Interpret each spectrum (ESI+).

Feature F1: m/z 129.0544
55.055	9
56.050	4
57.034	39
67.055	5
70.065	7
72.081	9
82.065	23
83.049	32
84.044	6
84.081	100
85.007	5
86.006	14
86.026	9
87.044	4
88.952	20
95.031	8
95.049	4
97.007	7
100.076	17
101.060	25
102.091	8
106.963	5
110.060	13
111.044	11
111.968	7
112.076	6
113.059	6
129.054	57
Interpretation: Mass differences fit H2O to 111.044, CO to 101.060, CH2O2 to 83.049. By mass alone: 113.059 C6H9O2+, 111.044 C6H7O2+, 101.060 C5H9O2+, 84.044 C4H6NO+, 83.049 C5H7O+, 67.055 C5H7+, 57.034 C3H5O+, 55.055 C4H7+. Retention time: 416 s.

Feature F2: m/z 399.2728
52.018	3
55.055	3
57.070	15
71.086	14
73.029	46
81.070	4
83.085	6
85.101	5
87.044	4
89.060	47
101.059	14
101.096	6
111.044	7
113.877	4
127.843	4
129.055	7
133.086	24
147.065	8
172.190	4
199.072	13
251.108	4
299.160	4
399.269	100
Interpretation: By mass alone: 133.086 C6H13O3+, 129.055 C6H9O3+, 111.044 C6H7O2+, 101.096 C6H13O+, 101.059 C5H9O2+, 89.060 C4H9O2+, 87.044 C4H7O2+, 85.101 C6H13+, 83.085 C6H11+, 81.070 C6H9+, 73.029 C3H5O2+, 71.086 C5H11+, 57.070 C4H9+, 55.055 C4H7+, 52.018 C3H2N+. Often a marker: 133.086 (polyethylene glycol unit), 89.060 (polyethylene glycol unit); isomers are possible. Tentative formulas, best first: C22H39O6+ (score 0.36, explains 79%). Retention time: 420 s.

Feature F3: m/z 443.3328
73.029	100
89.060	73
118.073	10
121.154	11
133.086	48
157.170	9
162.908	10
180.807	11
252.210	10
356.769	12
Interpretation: By mass alone: 133.086 C6H13O3+, 89.060 C4H9O2+, 73.029 C3H5O2+. Often a marker: 133.086 (polyethylene glycol unit), 89.060 (polyethylene glycol unit); isomers are possible. Retention time: 430 s.

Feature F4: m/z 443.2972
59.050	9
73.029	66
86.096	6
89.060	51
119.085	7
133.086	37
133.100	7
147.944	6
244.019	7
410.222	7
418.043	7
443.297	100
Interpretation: Best ion formula, uncertain: C22H44NaO7+. This ion alone may not settle the call. Estimated probability 0.73. Retention time: 423 s.
Peaks: 59.050 = C3H7O+; 73.029 = C3H5O2+; 89.060 = C4H9O2+; 119.085 = C9H11+; 133.086 = C6H13O3+; 443.297 = precursor

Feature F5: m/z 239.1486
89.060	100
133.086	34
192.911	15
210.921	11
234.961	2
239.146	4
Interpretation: [M+H]+ of C10H22O6, probably pentaethylene glycol, OCCOCCOCCOCCOCCO. Likely class: Organooxygen compounds. Estimated probability 0.86. Retention time: 427 s.
Possible structures for C10H22O6 [M+H]+ (probability): pentaethylene glycol, OCCOCCOCCOCCOCCO, p=86%; none of these, p=14%
Peaks: 89.060 = C4H9O2+ from *CCOCCO; 133.086 = C6H13O3+ from *CCOCCOCCO; 239.146 = precursor

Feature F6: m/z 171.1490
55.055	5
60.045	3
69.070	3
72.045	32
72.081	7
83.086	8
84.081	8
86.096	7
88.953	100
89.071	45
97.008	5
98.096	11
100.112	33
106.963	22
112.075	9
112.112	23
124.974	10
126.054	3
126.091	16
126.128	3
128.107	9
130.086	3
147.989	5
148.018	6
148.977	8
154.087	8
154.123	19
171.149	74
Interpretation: Likely formula C9H18N2O ([M+H]+, ion C9H19N2O+). Likely class: Carboxylic acids and derivatives. Estimated probability 0.83. Retention time: 424 s.
Peaks: 55.055 = C4H7+ loss of C5H12N2O; 72.045 = C3H6NO+ loss of C6H13N; 72.081 = C4H10N+ loss of C5H9NO; 83.086 = C6H11+ loss of C3H8N2O; 84.081 = C5H10N+ loss of C4H9NO; 86.096 = C5H12N+ loss of C4H7NO; 89.071 = C3H9N2O+ loss of C6H10; 98.096 = C6H12N+ loss of C3H7NO; 100.112 = C6H14N+ loss of C3H5NO; 112.075 = C6H10NO+ loss of C3H9N; 112.112 = C7H14N+ loss of C2H5NO; 126.091 = C7H12NO+ loss of C2H7N; 128.107 = C7H14NO+ loss of C2H5N; 154.123 = C9H16NO+ loss of NH3; 171.149 = precursor

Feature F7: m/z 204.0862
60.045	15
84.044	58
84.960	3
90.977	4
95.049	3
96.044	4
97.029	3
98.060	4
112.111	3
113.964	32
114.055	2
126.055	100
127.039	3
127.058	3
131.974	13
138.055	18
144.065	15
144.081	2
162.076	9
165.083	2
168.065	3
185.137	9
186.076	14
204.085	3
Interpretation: [M+H-H2O]+ of C8H15NO6; probably N-acetylglucosamine, CC(=O)NC1C(O)OC(CO)C(O)C1O or a near isomer. Likely class: Organooxygen compounds. Estimated probability 0.75. Retention time: 417 s.
Possible structures for C8H15NO6 [M+H-H2O]+ (probability): N-acetylglucosamine, CC(=O)NC1C(O)OC(CO)C(O)C1O, p=26%; N-Acetyl-D-Mannosamine, CC(=O)NC(C=O)C(O)C(O)C(O)CO, p=5%; none of these, p=69%
Peaks: 60.045 = C2H6NO+ loss of C6H8O4; 84.044 = C4H6NO+ loss of C4H8O4; 126.055 = C6H8NO2+ loss of C2H6O3; 138.055 = C7H8NO2+ loss of CH6O3; 144.065 = C6H10NO3+ loss of C2H4O2; 162.076 = C6H12NO4+ loss of C2H2O; 186.076 = C8H12NO4+ loss of H2O; 204.085 = precursor

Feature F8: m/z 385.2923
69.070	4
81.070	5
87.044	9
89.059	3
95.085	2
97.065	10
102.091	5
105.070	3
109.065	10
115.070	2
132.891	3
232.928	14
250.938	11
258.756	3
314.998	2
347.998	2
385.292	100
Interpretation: Ion formula C20H42NaO5+; adduct and structure open. Likely class: Organooxygen compounds. This ion alone may not settle the call. Estimated probability 0.97. Retention time: 418 s.
Peaks: 69.070 = C5H9+; 81.070 = C6H9+; 87.044 = C4H7O2+; 95.085 = C7H11+; 97.065 = C6H9O+; 105.070 = C8H9+; 109.065 = C7H9O+; 385.292 = precursor

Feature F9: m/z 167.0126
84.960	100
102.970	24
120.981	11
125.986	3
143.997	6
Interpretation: Reads as inorganic or metal-containing ion. Estimated probability 0.80. Retention time: 428 s.

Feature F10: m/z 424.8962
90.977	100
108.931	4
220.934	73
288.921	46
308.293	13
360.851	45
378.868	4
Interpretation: Reads as inorganic or metal-containing ion. Estimated probability 0.80. Retention time: 419 s.

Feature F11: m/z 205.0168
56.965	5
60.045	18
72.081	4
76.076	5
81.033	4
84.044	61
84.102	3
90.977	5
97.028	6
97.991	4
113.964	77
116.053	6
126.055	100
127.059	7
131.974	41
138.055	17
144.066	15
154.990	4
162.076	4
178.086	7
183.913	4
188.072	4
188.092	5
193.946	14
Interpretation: By mass alone: 97.028 C5H5O2+. Retention time: 430 s.

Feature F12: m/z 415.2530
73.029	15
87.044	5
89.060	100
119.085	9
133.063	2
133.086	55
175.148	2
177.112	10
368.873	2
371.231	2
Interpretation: [M+H]+ of C18H38O10, probably Nonaethylene glycol, OCCOCCOCCOCCOCCOCCOCCOCCOCCO. Likely class: Organooxygen compounds. Estimated probability 0.88. Retention time: 424 s.
Possible structures for C18H38O10 [M+H]+ (probability): Nonaethylene glycol, OCCOCCOCCOCCOCCOCCOCCOCCOCCO, p=88%; none of these, p=12%
Peaks: 73.029 = C3H5O2+; 87.044 = C4H7O2+; 89.060 = C4H9O2+ from *CCOCCO; 119.085 = C9H11+; 133.086 = C6H13O3+ from *CCOCCOCCO; 177.112 = C8H17O4+ from *CCOCCOCCOCCO

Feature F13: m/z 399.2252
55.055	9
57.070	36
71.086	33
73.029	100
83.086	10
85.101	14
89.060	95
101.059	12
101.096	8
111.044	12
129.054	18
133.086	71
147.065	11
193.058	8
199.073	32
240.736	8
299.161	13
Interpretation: By mass alone: 133.086 C6H13O3+, 129.054 C6H9O3+, 111.044 C6H7O2+, 101.096 C6H13O+, 101.059 C5H9O2+, 89.060 C4H9O2+, 85.101 C6H13+, 83.086 C6H11+, 73.029 C3H5O2+, 71.086 C5H11+, 57.070 C4H9+, 55.055 C4H7+. Often a marker: 133.086 (polyethylene glycol unit), 89.060 (polyethylene glycol unit); isomers are possible. Retention time: 426 s.

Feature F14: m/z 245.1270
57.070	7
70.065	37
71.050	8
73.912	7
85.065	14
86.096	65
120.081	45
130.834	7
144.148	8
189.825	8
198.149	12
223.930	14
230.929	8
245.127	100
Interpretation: [M+H]+ of C14H16N2O2; a weak lead is cyclo(L-Phe-D-Pro), O=C1NC(Cc2ccccc2)C(=O)N2CCCC12 or something close to it. This scan alone may not settle the call. Estimated probability 0.67. Retention time: 423 s.
Possible structures for C14H16N2O2 [M+H]+ (probability): cyclo(L-Phe-D-Pro), O=C1NC(Cc2ccccc2)C(=O)N2CCCC12, p=67%; none of these, p=33%
Peaks: 57.070 = C4H9+ loss of C10H8N2O2; 70.065 = C4H8N+ loss of C10H9NO2; 71.050 = C4H7O+ loss of C10H10N2O; 85.065 = C5H9O+ loss of C9H8N2O; 86.096 = C5H12N+ loss of C9H5NO2; 120.081 = C8H10N+ loss of C6H7NO2; 245.127 = precursor

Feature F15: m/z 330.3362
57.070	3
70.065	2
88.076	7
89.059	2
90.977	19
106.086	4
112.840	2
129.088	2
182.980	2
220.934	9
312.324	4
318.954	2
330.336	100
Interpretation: Ion formula C20H44NO2+; adduct and structure open. Retention time: 428 s.

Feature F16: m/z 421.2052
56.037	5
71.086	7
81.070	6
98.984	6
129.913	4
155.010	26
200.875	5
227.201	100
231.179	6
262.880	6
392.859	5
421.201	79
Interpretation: By mass alone: 81.070 C6H9+, 71.086 C5H11+. Tentative formulas, best first: C18H30N4NaO6+ (score 0.08, explains 69%). Retention time: 421 s.

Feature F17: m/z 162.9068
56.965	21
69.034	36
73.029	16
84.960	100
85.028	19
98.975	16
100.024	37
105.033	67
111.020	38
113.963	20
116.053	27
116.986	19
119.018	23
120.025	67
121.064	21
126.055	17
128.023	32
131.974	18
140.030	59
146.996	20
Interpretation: Unassigned. Retention time: 416 s.

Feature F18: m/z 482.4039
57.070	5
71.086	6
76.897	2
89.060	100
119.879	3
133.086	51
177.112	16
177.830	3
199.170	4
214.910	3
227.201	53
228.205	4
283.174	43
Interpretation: Likely formula C25H52O7 ([M+NH4]+, ion C25H56NO7+). This scan alone may not settle the call. Estimated probability 0.80. Retention time: 429 s.
Possible structures for C25H52O7 [M+NH4]+ (probability): CCCCCCCCCCCCCOCCOCCOCCOCCOCCOCCO, p=21%; CCCCCCCCCCCC(C)OCCOCCOCCOCCOCCOCCO (in silico), p=4%; none of these, p=75%
Peaks: 57.070 = C4H9+; 71.086 = C5H11+; 199.170 = C12H23O2+; 227.201 = C14H27O2+; 283.174 = C12H27O7+ loss of C13H29N

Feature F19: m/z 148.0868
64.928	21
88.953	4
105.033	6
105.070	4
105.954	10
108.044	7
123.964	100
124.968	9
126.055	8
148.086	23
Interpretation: Best ion formula, uncertain: C8H10N3+. This scan alone may not settle the call. Some main peaks are unassigned, so the spectrum may be mixed. Retention time: 425 s.

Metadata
Acquired on: Q Exactive
Study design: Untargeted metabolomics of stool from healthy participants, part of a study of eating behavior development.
Method: C18 RP-UHPLC, Q Exactive, positive mode
Run type: blank
Title: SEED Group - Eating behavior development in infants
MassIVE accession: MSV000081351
